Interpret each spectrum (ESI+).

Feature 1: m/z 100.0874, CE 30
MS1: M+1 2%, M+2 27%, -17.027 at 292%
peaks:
  55.055: 5
  56.050: 11  # C3H6N+ loss of CH4N2
  57.045: 3
  82.066: 2
  83.061: 100  # C4H7N2+ loss of NH3
  83.086: 4
  100.087: 52  # C4H10N3+ (precursor)
What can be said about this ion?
Likely formula C4H9N3 ([M+H]+, ion C4H10N3+). Retention time: 17.6 min.

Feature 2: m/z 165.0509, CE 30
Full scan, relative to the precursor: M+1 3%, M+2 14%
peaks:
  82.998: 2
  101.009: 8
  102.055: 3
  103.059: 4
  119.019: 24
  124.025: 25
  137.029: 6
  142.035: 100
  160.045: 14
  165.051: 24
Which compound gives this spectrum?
Reads as magnesium adduct ion (MgC6H9N2O2+). Retention time: 17.6 min.

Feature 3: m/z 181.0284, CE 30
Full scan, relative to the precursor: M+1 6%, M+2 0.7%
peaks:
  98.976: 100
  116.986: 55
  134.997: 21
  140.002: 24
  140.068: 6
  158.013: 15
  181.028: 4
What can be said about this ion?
Reads as calcium adduct ion (CaC6H9N2O2+). Retention time: 17.7 min.

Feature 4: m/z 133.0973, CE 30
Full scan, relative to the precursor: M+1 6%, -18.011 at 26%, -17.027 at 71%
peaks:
  70.066: 100  # C4H8N+ loss of CH5NO2
  115.087: 5  # C5H11N2O+ loss of H2O
  116.071: 46  # C5H10NO2+ loss of NH3
Best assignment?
[M+H]+ of C5H12N2O2, probably Ornithine, NCCCC(N)C(=O)O. Likely class: Carboxylic acids and derivatives. Retention time: 17.7 min.
Structure candidates for C5H12N2O2 [M+H]+, most likely first: Ornithine, NCCCC(N)C(=O)O 0.83; other 0.17

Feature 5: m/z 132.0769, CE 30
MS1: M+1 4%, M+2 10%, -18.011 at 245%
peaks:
  86.097: 13
  87.056: 3
  90.056: 100  # C3H8NO2+ loss of CH2N2
  94.045: 3
  110.129: 3
  110.903: 3
  114.067: 3
  115.050: 3
  132.077: 59  # C4H10N3O2+ (precursor)
What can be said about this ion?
[M+H]+ of C4H9N3O2, probably Creatine, CN(CC(=O)O)C(=N)N. Likely class: Carboxylic acids and derivatives. Retention time: 17.7 min.
Structure candidates for C4H9N3O2 [M+H]+, most likely first: Creatine, CN(CC(=O)O)C(=N)N 0.88; other 0.12

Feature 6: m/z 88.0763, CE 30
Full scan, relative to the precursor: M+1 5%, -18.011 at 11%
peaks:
  53.020: 2
  53.039: 4  # C4H5+ loss of H2O + NH3
  59.050: 13  # C3H7O+ loss of CH3N
  70.066: 52  # C4H8N+ loss of H2O
  71.050: 10  # C4H7O+ loss of NH3
  88.076: 100  # C4H10NO+ (precursor)
Identity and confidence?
Likely formula C4H9NO ([M+H]+, ion C4H10NO+). Retention time: 17.7 min.
Structure candidates for C4H9NO [M+H]+, most likely first: 3-aminobut-3-en-2-ol, C=C(N)C(C)O 0.12; 1-aminobut-3-en-1-ol, C=CCC(N)O 0.04; 2-methylazetidin-2-ol, CC1(O)CCN1 0.04; other 0.80

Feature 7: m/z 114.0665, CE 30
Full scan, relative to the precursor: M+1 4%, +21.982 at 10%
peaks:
  62.037: 1
  70.066: 1
  72.045: 1  # C3H6NO+ loss of CH2N2
  79.055: 1
  86.072: 15  # C3H8N3+ loss of CO
  96.081: 1
  97.077: 2
  114.067: 100  # C4H8N3O+ (precursor)
Identity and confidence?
Tentatively Creatinine, CN1CC(=O)NC1=N or a related isomer (C4H7N3O, [M+H]+). Likely class: Carboxylic acids and derivatives. Retention time: 17.7 min.
Structure candidates, most likely first: Creatinine, CN1CC(=O)NC1=N as [M+H]+ 0.38; Creatine, CN(CC(=O)O)C(=N)N as [M+H-H2O]+ 0.07; other 0.55

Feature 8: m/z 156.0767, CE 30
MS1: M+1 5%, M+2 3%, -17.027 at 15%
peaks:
  95.061: 6  # C5H7N2+ loss of CH3NO2
  110.072: 100  # C5H8N3+ histidine immonium
  114.066: 6  # C4H8N3O+ loss of C2H2O
  114.103: 4
  130.063: 2
  156.077: 28  # C6H10N3O2+ (precursor)
Best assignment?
[M+H]+ of C6H9N3O2, probably histidine, NC(Cc1c[nH]cn1)C(=O)O. Likely class: Carboxylic acids and derivatives. Retention time: 17.7 min.
Structure candidates for C6H9N3O2 [M+H]+, most likely first: histidine, NC(Cc1c[nH]cn1)C(=O)O 0.90; other 0.10

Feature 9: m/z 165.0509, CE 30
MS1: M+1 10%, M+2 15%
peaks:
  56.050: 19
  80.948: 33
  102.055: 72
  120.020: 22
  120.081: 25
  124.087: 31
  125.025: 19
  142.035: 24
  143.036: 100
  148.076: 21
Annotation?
Reads as magnesium adduct ion (MgC6H9N2O2+). A better scan would help confirm this. Retention time: 17.7 min.

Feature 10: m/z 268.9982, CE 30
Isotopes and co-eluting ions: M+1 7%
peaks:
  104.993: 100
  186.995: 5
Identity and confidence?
Reads as salt cluster ion (C6H9O6Na4+). Retention time: 17.7 min.

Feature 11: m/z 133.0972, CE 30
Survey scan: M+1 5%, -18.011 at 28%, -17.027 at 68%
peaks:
  70.066: 100  # C4H8N+ loss of CH5NO2
  91.059: 2
  115.087: 7  # C5H11N2O+ loss of H2O
  116.071: 46  # C5H10NO2+ loss of NH3
Best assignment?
[M+H]+ of C5H12N2O2, probably Ornithine, NCCCC(N)C(=O)O. Likely class: Carboxylic acids and derivatives. Retention time: 17.7 min.
Structure candidates for C5H12N2O2 [M+H]+, most likely first: Ornithine, NCCCC(N)C(=O)O 0.83; other 0.17

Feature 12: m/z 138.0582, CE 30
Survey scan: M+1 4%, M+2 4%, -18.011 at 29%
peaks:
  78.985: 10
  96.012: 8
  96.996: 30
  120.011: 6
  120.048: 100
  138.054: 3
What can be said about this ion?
Losses from the precursor: H2O to 120.048, C3H9N to 78.985. Retention time: 17.7 min.

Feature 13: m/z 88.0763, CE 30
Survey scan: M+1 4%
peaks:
  53.039: 5  # C4H5+ loss of H2O + NH3
  58.066: 2  # C3H8N+ loss of CH2O
  59.050: 14  # C3H7O+ loss of CH3N
  70.066: 46  # C4H8N+ loss of H2O
  71.050: 9  # C4H7O+ loss of NH3
  88.076: 100  # C4H10NO+ (precursor)
Which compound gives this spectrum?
Likely formula C4H9NO ([M+H]+, ion C4H10NO+). Retention time: 17.7 min.
Structure candidates for C4H9NO [M+H]+, most likely first: 3-aminobut-3-en-2-ol, C=C(N)C(C)O 0.12; 1-aminobut-3-en-1-ol, C=CCC(N)O 0.04; 2-methylazetidin-2-ol, CC1(O)CCN1 0.04; other 0.80

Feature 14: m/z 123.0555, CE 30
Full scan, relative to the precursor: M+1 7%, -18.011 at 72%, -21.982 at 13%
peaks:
  78.034: 1  # C5H4N+ loss of CH3NO
  80.050: 18  # C5H6N+ loss of HNCO
  96.045: 5  # C5H6NO+ loss of HCN
  106.029: 1  # C6H4NO+ loss of NH3
  123.056: 100  # C6H7N2O+ (precursor)
Best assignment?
Tentatively Nicotinamide, NC(=O)c1cccnc1 (C6H6N2O, [M+H]+). Retention time: 17.7 min.
Structure candidates for C6H6N2O [M+H]+, most likely first: Nicotinamide, NC(=O)c1cccnc1 0.65; other 0.35

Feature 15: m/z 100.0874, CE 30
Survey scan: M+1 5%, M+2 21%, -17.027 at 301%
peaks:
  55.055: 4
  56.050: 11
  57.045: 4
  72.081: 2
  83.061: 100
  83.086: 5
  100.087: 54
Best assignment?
Losses from the precursor: NH3 to 83.061. Fragments with one fitting formula: 83.086 C6H11+, 83.061 C4H7N2+. Retention time: 17.7 min.

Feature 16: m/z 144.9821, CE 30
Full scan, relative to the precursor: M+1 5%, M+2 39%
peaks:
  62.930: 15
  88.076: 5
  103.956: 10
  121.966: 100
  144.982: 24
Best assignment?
Reads as inorganic or metal-containing ion. A better scan would help confirm this. Retention time: 17.7 min.

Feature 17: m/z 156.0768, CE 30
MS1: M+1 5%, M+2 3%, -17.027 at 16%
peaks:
  95.061: 5  # C5H7N2+ loss of CH3NO2
  110.072: 100  # C5H8N3+ histidine immonium
  113.108: 3
  114.067: 6  # C4H8N3O+ loss of C2H2O
  114.103: 3
  130.063: 2
  156.077: 27  # C6H10N3O2+ (precursor)
What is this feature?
[M+H]+ of C6H9N3O2, probably histidine, NC(Cc1c[nH]cn1)C(=O)O. Likely class: Carboxylic acids and derivatives. Retention time: 17.8 min.
Structure candidates for C6H9N3O2 [M+H]+, most likely first: histidine, NC(Cc1c[nH]cn1)C(=O)O 0.90; other 0.10

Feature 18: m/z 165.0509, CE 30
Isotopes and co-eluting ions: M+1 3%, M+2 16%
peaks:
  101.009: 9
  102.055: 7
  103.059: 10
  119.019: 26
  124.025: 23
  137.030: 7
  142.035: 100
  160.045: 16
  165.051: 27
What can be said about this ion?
Reads as magnesium adduct ion (MgC6H9N2O2+). Retention time: 17.8 min.

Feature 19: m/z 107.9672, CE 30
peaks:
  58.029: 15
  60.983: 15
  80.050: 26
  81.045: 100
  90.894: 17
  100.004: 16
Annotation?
Unknown. Retention time: 17.8 min.

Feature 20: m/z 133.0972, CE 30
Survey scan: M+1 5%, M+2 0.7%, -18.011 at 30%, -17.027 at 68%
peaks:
  63.997: 3
  70.066: 100  # C4H8N+ loss of CH5NO2
  115.087: 7  # C5H11N2O+ loss of H2O
  115.921: 3
  116.071: 48  # C5H10NO2+ loss of NH3
Annotation?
[M+H]+ of C5H12N2O2, probably Ornithine, NCCCC(N)C(=O)O. Likely class: Carboxylic acids and derivatives. Retention time: 17.8 min.
Structure candidates for C5H12N2O2 [M+H]+, most likely first: Ornithine, NCCCC(N)C(=O)O 0.83; other 0.17

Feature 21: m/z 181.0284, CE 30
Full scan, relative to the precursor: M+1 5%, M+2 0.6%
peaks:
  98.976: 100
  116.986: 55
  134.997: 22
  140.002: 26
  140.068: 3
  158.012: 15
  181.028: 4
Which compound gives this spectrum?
Reads as calcium adduct ion (CaC6H9N2O2+). Retention time: 17.8 min.

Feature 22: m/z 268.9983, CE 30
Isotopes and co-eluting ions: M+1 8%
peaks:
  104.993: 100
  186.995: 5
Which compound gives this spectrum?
Reads as salt cluster ion (C6H9O6Na4+). Retention time: 17.8 min.

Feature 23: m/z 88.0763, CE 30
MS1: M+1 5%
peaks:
  53.039: 2  # C4H5+ loss of H2O + NH3
  56.912: 2
  58.066: 3  # C3H8N+ loss of CH2O
  59.050: 15  # C3H7O+ loss of CH3N
  60.045: 2
  70.066: 53  # C4H8N+ loss of H2O
  71.050: 10  # C4H7O+ loss of NH3
  71.086: 3
  88.076: 100  # C4H10NO+ (precursor)
Identity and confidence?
Likely formula C4H9NO ([M+H]+, ion C4H10NO+). Retention time: 17.8 min.
Structure candidates for C4H9NO [M+H]+, most likely first: 3-aminobut-3-en-2-ol, C=C(N)C(C)O 0.12; 1-aminobut-3-en-1-ol, C=CCC(N)O 0.04; 2-methylazetidin-2-ol, CC1(O)CCN1 0.04; other 0.80

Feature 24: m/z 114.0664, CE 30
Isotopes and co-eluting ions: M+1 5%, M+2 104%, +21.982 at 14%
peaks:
  52.944: 1
  72.045: 2  # C3H6NO+ loss of CH2N2
  72.082: 1
  86.072: 14  # C3H8N3+ loss of CO
  97.076: 1
  104.082: 2
  106.940: 1
  114.067: 100  # C4H8N3O+ (precursor)
Annotation?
Tentatively Creatinine, CN1CC(=O)NC1=N or a related isomer (C4H7N3O, [M+H]+). Likely class: Carboxylic acids and derivatives. Retention time: 17.8 min.
Structure candidates, most likely first: Creatinine, CN1CC(=O)NC1=N as [M+H]+ 0.38; Creatine, CN(CC(=O)O)C(=N)N as [M+H-H2O]+ 0.07; other 0.55

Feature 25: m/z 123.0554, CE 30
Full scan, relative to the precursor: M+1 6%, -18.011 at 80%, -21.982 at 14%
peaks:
  78.034: 1  # C5H4N+ loss of CH3NO
  80.050: 16  # C5H6N+ loss of HNCO
  96.045: 5  # C5H6NO+ loss of HCN
  106.029: 2  # C6H4NO+ loss of NH3
  123.056: 100  # C6H7N2O+ (precursor)
Which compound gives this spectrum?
Tentatively Nicotinamide, NC(=O)c1cccnc1 (C6H6N2O, [M+H]+). Likely class: Pyridines and derivatives. Retention time: 17.8 min.
Structure candidates for C6H6N2O [M+H]+, most likely first: Nicotinamide, NC(=O)c1cccnc1 0.65; other 0.35

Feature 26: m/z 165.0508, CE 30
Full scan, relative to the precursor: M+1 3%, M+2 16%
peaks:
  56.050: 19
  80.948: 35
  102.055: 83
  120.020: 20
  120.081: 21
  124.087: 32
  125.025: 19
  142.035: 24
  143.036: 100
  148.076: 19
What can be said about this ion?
Reads as magnesium adduct ion (MgC6H9N2O2+). A better scan would help confirm this. Retention time: 17.8 min.

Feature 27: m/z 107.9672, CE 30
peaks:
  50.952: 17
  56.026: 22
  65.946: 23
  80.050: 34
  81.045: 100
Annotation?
Unknown. Retention time: 17.8 min.

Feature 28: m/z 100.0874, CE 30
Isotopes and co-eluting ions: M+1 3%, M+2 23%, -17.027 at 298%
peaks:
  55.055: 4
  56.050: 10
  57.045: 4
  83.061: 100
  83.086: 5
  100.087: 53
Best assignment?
Losses from the precursor: NH3 to 83.061. Fragments with one fitting formula: 83.061 C4H7N2+. Retention time: 17.8 min.

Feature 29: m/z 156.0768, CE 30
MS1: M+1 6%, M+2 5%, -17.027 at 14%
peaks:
  95.061: 6  # C5H7N2+ loss of CH3NO2
  110.072: 100  # C5H8N3+ histidine immonium
  113.108: 2
  114.066: 6  # C4H8N3O+ loss of C2H2O
  114.103: 3
  130.063: 2
  156.077: 29  # C6H10N3O2+ (precursor)
Best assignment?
[M+H]+ of C6H9N3O2, probably histidine, NC(Cc1c[nH]cn1)C(=O)O. Likely class: Carboxylic acids and derivatives. Retention time: 17.8 min.
Structure candidates for C6H9N3O2 [M+H]+, most likely first: histidine, NC(Cc1c[nH]cn1)C(=O)O 0.90; other 0.10

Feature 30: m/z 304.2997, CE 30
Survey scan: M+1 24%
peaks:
  58.066: 7  # C3H8N+
  91.055: 31  # C7H7+
  139.915: 1
  212.237: 30  # C14H30N+ loss of C7H8
  256.263: 1
  304.300: 100  # C21H38N+ (precursor)
What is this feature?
Tentatively Benzododecinium, CCCCCCCCCCCC[N+](C)(C)Cc1ccccc1 or a related isomer (C21H38N, [M]+). Likely class: Benzene and substituted derivatives. Retention time: 17.8 min.
Structure candidates for C21H38N [M]+, most likely first: Benzododecinium, CCCCCCCCCCCC[N+](C)(C)Cc1ccccc1 0.53; other 0.47

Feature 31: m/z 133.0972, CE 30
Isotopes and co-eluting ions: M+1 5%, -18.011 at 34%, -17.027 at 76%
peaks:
  63.978: 4
  70.066: 100  # C4H8N+ loss of CH5NO2
  94.979: 3
  115.087: 5  # C5H11N2O+ loss of H2O
  116.071: 42  # C5H10NO2+ loss of NH3
Identity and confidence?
[M+H]+ of C5H12N2O2, probably Ornithine, NCCCC(N)C(=O)O. Likely class: Carboxylic acids and derivatives. Retention time: 17.8 min.
Structure candidates for C5H12N2O2 [M+H]+, most likely first: Ornithine, NCCCC(N)C(=O)O 0.83; other 0.17

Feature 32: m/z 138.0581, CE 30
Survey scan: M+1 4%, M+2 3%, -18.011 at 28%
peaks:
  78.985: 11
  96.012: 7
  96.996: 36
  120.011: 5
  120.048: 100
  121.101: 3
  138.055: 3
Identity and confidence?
Losses from the precursor: H2O to 120.048, C3H9N to 78.985. Retention time: 17.9 min.

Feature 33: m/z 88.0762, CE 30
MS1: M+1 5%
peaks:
  53.039: 4  # C4H5+ loss of H2O + NH3
  59.050: 12  # C3H7O+ loss of CH3N
  59.051: 2
  70.066: 52  # C4H8N+ loss of H2O
  71.050: 9  # C4H7O+ loss of NH3
  71.069: 2
  88.076: 100  # C4H10NO+ (precursor)
What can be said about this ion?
Likely formula C4H9NO ([M+H]+, ion C4H10NO+). Retention time: 17.9 min.
Structure candidates for C4H9NO [M+H]+, most likely first: 3-aminobut-3-en-2-ol, C=C(N)C(C)O 0.12; 1-aminobut-3-en-1-ol, C=CCC(N)O 0.04; 2-methylazetidin-2-ol, CC1(O)CCN1 0.04; other 0.80

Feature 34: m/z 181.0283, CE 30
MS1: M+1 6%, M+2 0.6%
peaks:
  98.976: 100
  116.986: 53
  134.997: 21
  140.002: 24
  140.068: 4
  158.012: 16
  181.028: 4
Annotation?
Reads as calcium adduct ion (CaC6H9N2O2+). Retention time: 17.9 min.

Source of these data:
Source: Mus musculus
Mass spectrometer: Thermo Q Exactive HF-X Orbitrap
Study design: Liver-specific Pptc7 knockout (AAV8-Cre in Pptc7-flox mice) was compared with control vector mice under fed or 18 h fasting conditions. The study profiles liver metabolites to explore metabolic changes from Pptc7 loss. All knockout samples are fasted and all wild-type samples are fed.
Material: Liver
Genotype: hepatic Pptc7 knockout
Method: HILIC positive mode
Treatment: fasting 18 h
Extract: acetonitrile/methanol/water 4/4/2
Data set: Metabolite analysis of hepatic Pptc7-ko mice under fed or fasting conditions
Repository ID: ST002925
